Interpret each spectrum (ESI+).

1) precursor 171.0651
strong (>30%): 89.071 107.049 [C7H7O+] 109.065 [C7H9O+] 125.060 [C7H9O2+] 130.966 135.044 [C8H7O2+] 139.039 [C7H7O3+] 148.977 153.055 [C8H9O3+] 171.065 [precursor]
medium (5-30%): 55.055 [C4H7+] 72.045 79.054 [C6H7+] 81.070 [C6H9+] 83.086 [C6H11+] 84.960 88.953 89.940 93.070 [C7H9+] 95.049 [C6H7O+] 97.065 [C6H9O+] 107.086 107.950 111.044 [C6H7O2+] 111.080 125.961 148.018 153.091
Result: C8H11O4+; most likely C8H10O4 as [M+H]+. No structure assigned. Retention 1.1 min.
Possible structures for C8H10O4 [M+H]+ (probability): 3,4-dihydroxyphenylglycol, OCC(O)c1ccc(O)c(O)c1 0.10; 1,6-Dihydroxy-4-methylcyclohexa-2,4-diene-1-carboxylic acid, CC1=CC(O)C(O)(C(=O)O)C=C1 0.05; 1,6-dihydroxy-5-methylcyclohexa-2,4-dienecarboxylic acid, CC1=CC=CC(O)(C(=O)O)C1O 0.03; other 0.82

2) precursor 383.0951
strong (>30%): 140.068 185.042 [C6H10NaO5+] 383.095 [precursor]
medium (5-30%): 85.029 [C4H5O2+] 97.028 [C5H5O2+] 103.039 [C4H7O3+] 127.039 [C6H7O3+] 145.050 [C6H9O4+] 183.100 [C8H16NaO3+] 221.042 [C9H10NaO5+] 223.094 [C10H16NaO4+]
weak (<5%): 157.050 [C7H9O4+] 311.198
Result: C15H20NaO10+; most likely C15H20O10 as [M+Na]+. No structure assigned. Retention 1.1 min.
Possible structures for C15H20O10 [M+Na]+ (probability): Glucosyringic acid, COc1cc(C(=O)O)cc(OC)c1OC1OC(CO)C(O)C(O)C1O 0.06; Benzoic acid + 1O, 2MeO, O-Hex, COc1cc(C(=O)OC2OC(CO)C(O)C(O)C2O)cc(OC)c1O 0.04; other 0.90

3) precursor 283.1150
strong (>30%): 89.060 [C4H9O2+] 133.086 [C6H13O3+] 239.149 283.115 [precursor]
medium (5-30%): 87.044 [C4H7O2+] 165.089 [C8H14NaO2+] 177.112 [C8H17O4+] 242.994
weak (<5%): 73.029 151.097 163.075 265.015 265.047
Result: Tentative composition C12H20NaO6+. Retention 1.0 min.

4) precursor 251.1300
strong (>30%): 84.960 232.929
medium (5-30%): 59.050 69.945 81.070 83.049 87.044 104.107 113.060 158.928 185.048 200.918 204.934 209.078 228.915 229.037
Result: Low-mass fragments fit 87.044 C4H7O2+, 81.070 C6H9+, 59.050 C3H7O+. No confident formula. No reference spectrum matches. Retention 1.2 min.

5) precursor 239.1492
strong (>30%): 89.060 [C4H9O2+] 133.086 [C6H13O3+]
medium (5-30%): 59.050 [C3H7O+] 105.034 [C7H5O+] 163.076 195.123 [C8H19O5+] 239.149 [precursor]
weak (<5%): 73.029 90.063 99.044 106.037 107.070 149.060 151.096 164.079 177.112 199.064 217.075
Result: [M+H]+ of C10H22O6; probably pentaethylene glycol, OCCOCCOCCOCCOCCO or a near isomer. Retention 1.0 min.
Possible structures for C10H22O6 [M+H]+ (probability): pentaethylene glycol, OCCOCCOCCOCCOCCO 0.45; other 0.55

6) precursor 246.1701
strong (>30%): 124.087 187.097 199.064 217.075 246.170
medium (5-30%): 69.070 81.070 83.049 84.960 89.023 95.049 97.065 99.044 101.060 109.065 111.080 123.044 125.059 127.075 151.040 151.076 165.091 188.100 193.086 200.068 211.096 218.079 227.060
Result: C12H24NO4+; most likely C12H24NO4 as [M]+. No structure assigned. Retention 1.2 min.

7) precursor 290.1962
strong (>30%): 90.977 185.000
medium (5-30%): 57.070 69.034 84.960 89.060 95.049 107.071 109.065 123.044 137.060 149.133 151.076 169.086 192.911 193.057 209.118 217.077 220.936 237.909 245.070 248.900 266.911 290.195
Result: Tentative composition C14H28NO5+. This scan alone may not settle the call. Much of the strong signal is not assigned to this ion. Retention 1.1 min.

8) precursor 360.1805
strong (>30%): 105.034 [C7H5O+] 163.075 [C10H11O2+]
medium (5-30%): 140.047 [C7H8O3+•] 149.060 [C9H9O2+] 155.070 [C8H11O3+] 199.061 [C9H11O5+] 260.112
weak (<5%): 104.871 123.044 [C7H7O2+] 164.079 181.049 [C9H9O4+] 199.949 217.075 260.147
Result: Tentative composition C20H26NO5+. Retention 1.1 min.
Possible structures for C20H22O5 [M+NH4]+ (probability): Di(propylene glycol) dibenzoate, CC(COCC(C)OC(=O)c1ccccc1)OC(=O)c1ccccc1 0.31; 2-(2-benzoyloxypropoxy)propyl benzoate, CC(COC(=O)c1ccccc1)OCC(C)OC(=O)c1ccccc1 0.10; 3-(3-benzoyloxypropoxy)propyl benzoate, O=C(OCCCOCCCOC(=O)c1ccccc1)c1ccccc1 0.09; 2-(1-benzoyloxypropan-2-yloxy)propyl benzoate, CC(COC(=O)c1ccccc1)OC(C)COC(=O)c1ccccc1 0.04; other 0.46

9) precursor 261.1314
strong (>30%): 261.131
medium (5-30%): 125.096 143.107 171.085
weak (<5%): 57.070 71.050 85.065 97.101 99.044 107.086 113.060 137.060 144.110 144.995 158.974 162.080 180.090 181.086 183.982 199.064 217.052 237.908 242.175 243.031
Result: Low-mass fragments fit 107.086 C8H11+, 97.101 C7H13+, 71.050 C4H7O+. No confident formula. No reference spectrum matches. Retention 1.1 min.

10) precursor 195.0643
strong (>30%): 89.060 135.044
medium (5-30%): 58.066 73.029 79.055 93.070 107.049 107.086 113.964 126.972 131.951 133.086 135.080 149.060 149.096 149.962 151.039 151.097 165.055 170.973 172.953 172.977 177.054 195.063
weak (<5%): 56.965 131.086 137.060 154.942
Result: C10H11O4+; most likely C10H10O4 as [M+H]+. No structure assigned. Retention 1.0 min.

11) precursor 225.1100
strong (>30%): 225.110 [precursor]
medium (5-30%): 183.099 [C8H16NaO3+]
weak (<5%): 93.070 [C7H9+] 95.049 [C6H7O+] 105.033 [C7H5O+] 113.964 123.080 [C8H11O+] 125.060 [C7H9O2+] 155.975 156.983 165.055 177.956 184.103 184.969 185.012 200.972 203.023 207.100 [C10H16NaO3+] 207.139 221.033
Result: C10H18NaO4+; most likely C10H18O4 as [M+Na]+. No structure assigned. This scan alone may not settle the call. Retention 1.0 min.

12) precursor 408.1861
strong (>30%): 167.070 [C9H11O3+]
medium (5-30%): 168.073 193.085 [C11H13O3+] 211.097 [C11H15O4+] 229.108 [C11H17O5+]
weak (<5%): 183.099
Result: Tentatively COc1cc(CC(O)CO)cc(OC)c1OC1OC(CO)C(O)C(O)C1O or a related isomer (C17H26O10, [M+NH4]+). Retention 1.0 min.
Possible structures for C17H26O10 [M+NH4]+ (probability): COc1cc(CC(O)CO)cc(OC)c1OC1OC(CO)C(O)C(O)C1O 0.53; Todatriol glucoside, COc1cc(CC(O)COC2OC(CO)C(O)C(O)C2O)cc(O)c1OC 0.10; COc1cc(CC(O)COC2OC(CO)C(O)C(O)C2O)cc(OC)c1O 0.06; other 0.31

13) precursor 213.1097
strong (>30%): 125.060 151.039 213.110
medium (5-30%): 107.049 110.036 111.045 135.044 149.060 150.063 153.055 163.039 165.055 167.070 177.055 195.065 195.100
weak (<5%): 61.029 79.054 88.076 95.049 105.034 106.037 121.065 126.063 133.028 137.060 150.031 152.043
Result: Tentative composition C9H18NaO4+. The call may need more than this one scan. Much of the strong signal is not assigned to this ion. Retention 1.1 min.

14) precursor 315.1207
strong (>30%): 149.060 [C9H9O2+]
medium (5-30%): 105.034 [C7H5O+ benzoyl] 150.063
Result: Likely Diethylene glycol dibenzoate, O=C(OCCOCCOC(=O)c1ccccc1)c1ccccc1 (C18H18O5, [M+H]+). Retention 1.1 min.
Possible structures for C18H18O5 [M+H]+ (probability): Diethylene glycol dibenzoate, O=C(OCCOCCOC(=O)c1ccccc1)c1ccccc1 0.84; other 0.16

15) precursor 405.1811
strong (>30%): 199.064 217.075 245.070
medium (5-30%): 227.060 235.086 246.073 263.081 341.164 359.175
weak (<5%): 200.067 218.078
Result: Mass differences fit CH2O2 to 359.175. Ranked ion formulas (unconfirmed): C16H29N4O6S+, score 0.11. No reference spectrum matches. Retention 1.0 min.

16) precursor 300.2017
strong (>30%): 87.044 [C4H7O2+] 89.060 [C4H9O2+] 133.086 [C6H13O3+]
medium (5-30%): 70.065 99.044 [C5H7O2+] 131.070 [C6H11O3+] 140.069 205.038 210.997 219.123 [C10H19O5+] 220.073 237.133 [C10H21O6+] 247.094 247.822 255.055 281.136 283.176 [C12H27O7+]
Result: Likely Hexaethylene glycol, OCCOCCOCCOCCOCCOCCO (C12H26O7, [M+NH4]+). Retention 1.0 min.
Possible structures for C12H26O7 [M+NH4]+ (probability): Hexaethylene glycol, OCCOCCOCCOCCOCCOCCO 0.79; other 0.21

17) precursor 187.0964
strong (>30%): 55.935 81.070 [C6H9+] 99.081 [C6H11O+] 109.065 [C7H9O+] 123.081 [C8H11O+] 127.075 [C7H11O2+] 141.091 [C8H13O2+] 144.026 151.076 [C9H11O2+] 153.031 163.940 169.086 [C9H13O3+] 171.065 [C8H11O4+]
medium (5-30%): 56.965 88.022 90.948 95.086 [C7H11+] 105.935 118.967 119.975 123.946 125.060 [C7H9O2+] 126.055 126.063 128.951 146.961 153.055 [C8H9O3+] 181.951
Result: C9H15O4+; most likely C9H14O4 as [M+H]+. No structure assigned. This scan alone may not settle the call. Retention 1.0 min.

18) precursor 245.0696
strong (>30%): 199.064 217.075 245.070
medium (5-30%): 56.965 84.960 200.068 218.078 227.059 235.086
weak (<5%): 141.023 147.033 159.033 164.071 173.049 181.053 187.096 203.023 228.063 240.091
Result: Likely metal adduct ion. Retention 1.0 min.

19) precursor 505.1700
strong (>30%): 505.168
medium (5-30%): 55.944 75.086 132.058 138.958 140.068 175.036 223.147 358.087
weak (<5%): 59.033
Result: The ion is C23H30NaO11+. This scan alone may not settle the call. Retention 1.1 min.

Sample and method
Organism: Homo sapiens
Instrument: Q Exactive
Extract: ethanol-water (9:1)
Material: arm skin swab
Method: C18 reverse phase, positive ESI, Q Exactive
Time: day 6
MassIVE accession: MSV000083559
